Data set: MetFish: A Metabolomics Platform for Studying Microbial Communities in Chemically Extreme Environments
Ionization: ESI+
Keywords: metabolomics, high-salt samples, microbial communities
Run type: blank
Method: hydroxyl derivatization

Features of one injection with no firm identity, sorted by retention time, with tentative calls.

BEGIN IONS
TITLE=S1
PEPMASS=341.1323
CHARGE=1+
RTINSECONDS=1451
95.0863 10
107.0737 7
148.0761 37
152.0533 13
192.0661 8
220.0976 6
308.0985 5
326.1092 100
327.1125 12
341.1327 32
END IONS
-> C19H21N2O2S+; most likely C19H20N2O2S as [M+H]+. No structure assigned. Estimated probability 0.84.
Peak assignments: 341.1327 C19H21N2O2S+ (precursor) | 326.1092 C18H18N2O2S+• | 152.0533 C8H10NS+ | 148.0761 C9H10NO+ | 95.0863 C7H11+

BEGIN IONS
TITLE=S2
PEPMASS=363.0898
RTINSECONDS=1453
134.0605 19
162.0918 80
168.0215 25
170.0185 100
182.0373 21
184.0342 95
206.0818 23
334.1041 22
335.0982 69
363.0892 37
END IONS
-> Unknown.

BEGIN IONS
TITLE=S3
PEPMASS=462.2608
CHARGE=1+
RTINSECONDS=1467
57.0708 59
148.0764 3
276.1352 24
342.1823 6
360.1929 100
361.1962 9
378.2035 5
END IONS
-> Tentative composition C24H36N3O6+. Estimated probability 0.50.
Peak assignments: 378.2035 C19H28N3O5+ (C5H8O lost) | 360.1929 C19H26N3O4+ | 342.1823 C19H24N3O3+ | 276.1352 C14H18N3O3+ | 57.0708 C4H9+

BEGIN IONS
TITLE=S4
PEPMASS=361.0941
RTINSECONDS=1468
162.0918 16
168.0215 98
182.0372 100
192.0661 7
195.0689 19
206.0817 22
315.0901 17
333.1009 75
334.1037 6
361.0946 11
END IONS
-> Neutral losses: CO to 333.1009, CH2O2 to 315.0901. Ranked ion formulas (unconfirmed): C19H13N4O4+, score 0.45.

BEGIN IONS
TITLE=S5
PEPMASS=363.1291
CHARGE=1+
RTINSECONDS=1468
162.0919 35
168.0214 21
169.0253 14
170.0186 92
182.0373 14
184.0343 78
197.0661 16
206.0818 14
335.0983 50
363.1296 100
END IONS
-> Tentative composition C19H22ClN2O3+. The selected precursor is its M+2 isotope peak.

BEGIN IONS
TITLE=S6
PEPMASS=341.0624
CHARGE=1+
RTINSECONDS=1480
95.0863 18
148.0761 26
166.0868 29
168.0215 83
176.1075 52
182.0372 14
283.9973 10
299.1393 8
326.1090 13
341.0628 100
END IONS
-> Tentative composition C16H16Cl2FN2O+. Estimated probability 0.53.
Peak assignments: 341.0628 C16H16Cl2FN2O+ (precursor) | 182.0372 C9H9ClNO+ | 176.1075 C11H14NO+ | 168.0215 C8H7ClNO+ | 148.0761 C9H10NO+ | 95.0863 C7H11+

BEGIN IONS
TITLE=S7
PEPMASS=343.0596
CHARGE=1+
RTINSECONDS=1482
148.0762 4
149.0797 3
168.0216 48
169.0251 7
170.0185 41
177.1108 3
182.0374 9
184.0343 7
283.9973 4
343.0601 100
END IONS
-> Ranked ion formulas (unconfirmed): C13H15N2O7S+, score 0.50.

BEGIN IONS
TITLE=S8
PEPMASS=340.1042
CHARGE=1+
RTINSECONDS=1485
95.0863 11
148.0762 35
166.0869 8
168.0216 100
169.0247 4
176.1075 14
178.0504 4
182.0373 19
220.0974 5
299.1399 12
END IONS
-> Ranked ion formulas (unconfirmed): C15H18NO8+, score 0.66. If right, neutral C15H17NO8, [M+H]+. If C15H18NO8+: main product ions: 220.0974 C12H14NO3+, 176.1075 C11H14NO+, 166.0869 C9H12NO2+, 148.0762 C9H10NO+, 95.0863 C7H11+.
